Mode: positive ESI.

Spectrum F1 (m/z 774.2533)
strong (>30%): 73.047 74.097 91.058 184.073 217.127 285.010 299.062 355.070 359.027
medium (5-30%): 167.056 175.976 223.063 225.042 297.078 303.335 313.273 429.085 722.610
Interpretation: Reads as siloxane background ion. RT = 825 s

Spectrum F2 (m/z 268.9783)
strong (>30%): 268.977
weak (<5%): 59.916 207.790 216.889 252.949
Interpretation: Reads as inorganic or metal-containing ion. RT = 44 s

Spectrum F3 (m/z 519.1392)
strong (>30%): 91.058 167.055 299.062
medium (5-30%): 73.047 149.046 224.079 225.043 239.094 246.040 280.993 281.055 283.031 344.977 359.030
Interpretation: Reads as siloxane background ion. RT = 52 s

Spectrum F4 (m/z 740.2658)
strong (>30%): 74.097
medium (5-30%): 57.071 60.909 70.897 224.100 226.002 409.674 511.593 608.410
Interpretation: Fragments with one fitting formula: 74.097 C4H12N+, 57.071 C4H9+. RT = 152 s

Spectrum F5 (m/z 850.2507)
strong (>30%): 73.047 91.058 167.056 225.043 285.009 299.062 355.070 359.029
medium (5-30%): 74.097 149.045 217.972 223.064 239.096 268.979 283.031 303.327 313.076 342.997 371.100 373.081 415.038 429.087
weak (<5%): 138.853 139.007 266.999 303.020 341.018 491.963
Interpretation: Reads as siloxane background ion. RT = 709 s

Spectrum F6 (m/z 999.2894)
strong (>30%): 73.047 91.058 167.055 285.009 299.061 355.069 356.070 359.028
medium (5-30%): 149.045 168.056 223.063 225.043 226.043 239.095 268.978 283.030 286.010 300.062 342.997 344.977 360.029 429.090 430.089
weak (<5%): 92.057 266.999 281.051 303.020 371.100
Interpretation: Reads as siloxane background ion. RT = 871 s

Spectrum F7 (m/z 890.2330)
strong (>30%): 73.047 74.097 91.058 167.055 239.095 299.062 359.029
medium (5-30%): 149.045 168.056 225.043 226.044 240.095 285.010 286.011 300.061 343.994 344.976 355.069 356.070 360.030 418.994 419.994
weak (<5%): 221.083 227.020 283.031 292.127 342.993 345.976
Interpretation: Reads as siloxane background ion. RT = 773 s

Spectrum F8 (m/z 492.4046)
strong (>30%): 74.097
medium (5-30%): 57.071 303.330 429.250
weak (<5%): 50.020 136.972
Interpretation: Ranked ion formulas (unconfirmed): C30H54NO4+ 0.63. If right, neutral C30H53NO4, [M+H]+. Assuming C30H54NO4+: assigned ions: 74.097 C4H12N+, 57.071 C4H9+. RT = 738 s

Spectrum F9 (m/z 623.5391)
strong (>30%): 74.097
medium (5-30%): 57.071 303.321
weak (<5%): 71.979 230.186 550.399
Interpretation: Fragments with one fitting formula: 74.097 C4H12N+, 57.071 C4H9+. RT = 722 s

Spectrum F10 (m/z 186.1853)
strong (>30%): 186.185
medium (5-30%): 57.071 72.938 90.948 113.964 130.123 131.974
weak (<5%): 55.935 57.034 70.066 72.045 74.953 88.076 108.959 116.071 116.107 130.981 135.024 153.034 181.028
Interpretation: Ion C11H24NO+, likely [M+H]+ of C11H23NO; structure open. RT = 28 s

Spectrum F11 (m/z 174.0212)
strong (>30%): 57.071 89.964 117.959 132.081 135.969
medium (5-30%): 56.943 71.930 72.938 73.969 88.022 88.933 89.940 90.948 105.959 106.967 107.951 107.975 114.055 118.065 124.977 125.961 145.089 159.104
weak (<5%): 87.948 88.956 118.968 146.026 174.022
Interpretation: Reads as inorganic or metal-containing ion. RT = 78 s

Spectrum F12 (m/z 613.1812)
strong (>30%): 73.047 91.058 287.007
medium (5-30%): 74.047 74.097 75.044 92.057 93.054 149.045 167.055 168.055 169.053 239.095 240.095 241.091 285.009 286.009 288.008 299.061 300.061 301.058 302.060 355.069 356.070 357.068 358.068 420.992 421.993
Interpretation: Fragments with one fitting formula: 93.054 C3H9O3+, 75.044 C3H7O2+, 74.097 C4H12N+. RT = 734 s

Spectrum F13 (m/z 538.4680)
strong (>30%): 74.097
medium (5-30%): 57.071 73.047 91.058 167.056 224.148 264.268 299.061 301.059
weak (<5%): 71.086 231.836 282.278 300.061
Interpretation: Fragments with one fitting formula: 74.097 C4H12N+, 57.071 C4H9+. RT = 740 s

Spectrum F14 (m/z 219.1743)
strong (>30%): 219.174 [C15H23O+ (precursor)]
medium (5-30%): 119.086 [C9H11+] 203.143 [C14H19O+] 216.751 216.778
weak (<5%): 57.070 [C4H9+] 121.102 [C9H13+] 186.021
Interpretation: Ion C15H23O+, likely [M+H]+ of C15H22O; structure open. RT = 504 s.
Ranked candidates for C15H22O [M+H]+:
  Turmerone, CC(C)=CC(=O)CC(C)C1=CCC(C)=CC1 (0.44)
  Tumerone, CC(C)=CC(=O)CC(C)C1=CC=C(C)CC1 (0.04)
  Curlone, C=C1C=CC(C(C)CC(=O)C=C(C)C)CC1 (0.03)
  none of these (0.49)

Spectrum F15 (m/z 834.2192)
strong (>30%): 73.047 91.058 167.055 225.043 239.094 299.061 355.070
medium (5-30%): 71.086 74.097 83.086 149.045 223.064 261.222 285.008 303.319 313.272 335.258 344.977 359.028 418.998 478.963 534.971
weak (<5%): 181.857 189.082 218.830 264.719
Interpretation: Reads as siloxane background ion. RT = 850 s

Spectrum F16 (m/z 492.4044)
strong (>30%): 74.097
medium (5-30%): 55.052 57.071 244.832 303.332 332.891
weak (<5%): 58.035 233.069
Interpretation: Ranked ion formulas (unconfirmed): C30H54NO4+ 0.51. If right, neutral C30H53NO4, [M+H]+. Assuming C30H54NO4+: fragments: 74.097 C4H12N+, 57.071 C4H9+. RT = 781 s

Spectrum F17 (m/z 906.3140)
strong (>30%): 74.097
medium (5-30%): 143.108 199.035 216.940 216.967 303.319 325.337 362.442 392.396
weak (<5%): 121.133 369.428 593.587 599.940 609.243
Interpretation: Fragments with one fitting formula: 143.108 C8H15O2+, 74.097 C4H12N+. RT = 734 s

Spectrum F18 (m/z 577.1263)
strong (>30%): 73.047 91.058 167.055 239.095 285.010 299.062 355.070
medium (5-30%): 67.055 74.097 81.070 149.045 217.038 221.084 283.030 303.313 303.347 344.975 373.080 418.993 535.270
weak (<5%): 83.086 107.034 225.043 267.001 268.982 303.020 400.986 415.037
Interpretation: Reads as siloxane background ion. RT = 747 s

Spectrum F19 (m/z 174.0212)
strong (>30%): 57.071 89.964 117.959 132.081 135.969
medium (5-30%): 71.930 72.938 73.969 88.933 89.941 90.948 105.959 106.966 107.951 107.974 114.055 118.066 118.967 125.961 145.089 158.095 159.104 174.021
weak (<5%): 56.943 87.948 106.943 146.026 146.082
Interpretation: Reads as inorganic or metal-containing ion. RT = 141 s

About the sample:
Instrument: Q Exactive HF
Run type: blank
Method: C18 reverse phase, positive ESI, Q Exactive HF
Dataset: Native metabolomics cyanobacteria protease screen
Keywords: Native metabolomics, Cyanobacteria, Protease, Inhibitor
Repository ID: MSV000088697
